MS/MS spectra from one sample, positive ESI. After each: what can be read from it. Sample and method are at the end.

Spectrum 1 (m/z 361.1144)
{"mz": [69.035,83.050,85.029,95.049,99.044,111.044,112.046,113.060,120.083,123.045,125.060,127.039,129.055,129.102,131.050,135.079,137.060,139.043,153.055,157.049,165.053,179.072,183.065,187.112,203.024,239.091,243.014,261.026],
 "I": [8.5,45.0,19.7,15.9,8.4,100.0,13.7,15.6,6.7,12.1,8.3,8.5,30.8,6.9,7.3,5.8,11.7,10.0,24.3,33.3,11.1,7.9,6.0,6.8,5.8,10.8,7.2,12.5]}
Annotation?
Fragments with one fitting formula: 153.055 C8H9O3+, 137.060 C8H9O2+, 129.055 C6H9O3+, 127.039 C6H7O3+, 125.060 C7H9O2+, 113.060 C6H9O2+, 111.044 C6H7O2+, 99.044 C5H7O2+, 95.049 C6H7O+, 85.029 C4H5O2+. tR 3.7 min.

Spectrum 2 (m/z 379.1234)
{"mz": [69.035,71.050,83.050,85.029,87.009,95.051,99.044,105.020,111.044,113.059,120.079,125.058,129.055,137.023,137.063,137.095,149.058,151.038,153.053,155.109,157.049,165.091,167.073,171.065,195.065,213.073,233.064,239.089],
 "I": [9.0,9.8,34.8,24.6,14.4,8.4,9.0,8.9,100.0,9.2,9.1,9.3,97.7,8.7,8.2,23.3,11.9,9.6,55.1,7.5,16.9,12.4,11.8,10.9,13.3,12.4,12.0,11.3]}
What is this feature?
Best ion formula, uncertain: C15H23O11+. tR 3.7 min.
Fragment ions: 195.065 C10H11O4+ (loss of C5H12O7) | 171.065 C8H11O4+ | 165.091 C10H13O2+ | 157.049 C7H9O4+ | 151.038 C8H7O3+ | 137.095 C9H13O+ | 137.023 C7H5O3+ | 129.055 C6H9O3+ | 113.059 C6H9O2+ | 111.044 C6H7O2+ | 99.044 C5H7O2+ | 85.029 C4H5O2+ | 83.050 C5H7O+ | 71.050 C4H7O+

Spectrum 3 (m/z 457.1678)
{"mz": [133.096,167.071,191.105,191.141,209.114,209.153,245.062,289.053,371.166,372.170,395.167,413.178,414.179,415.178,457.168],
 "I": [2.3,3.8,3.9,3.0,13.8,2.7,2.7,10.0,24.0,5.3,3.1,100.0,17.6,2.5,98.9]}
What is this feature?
C19H30NaO11+; most likely C19H30O11 as [M+Na]+. No structure assigned. tR 3.8 min.
Fragment ions: 457.168 precursor | 413.178 C18H30NaO9+ (loss of CO2) | 371.166 C16H28NaO8+ (loss of C3H2O3) | 289.053 C9H14NaO9+ (loss of C10H16O2) | 209.114 C10H18NaO3+

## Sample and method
Source given for the study: food metagenome
Mass spectrometer: maXis
Extract: ethanol
Method: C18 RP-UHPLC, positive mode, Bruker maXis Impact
Setting: food
Food type: Fig_raw
Material: fig
Title: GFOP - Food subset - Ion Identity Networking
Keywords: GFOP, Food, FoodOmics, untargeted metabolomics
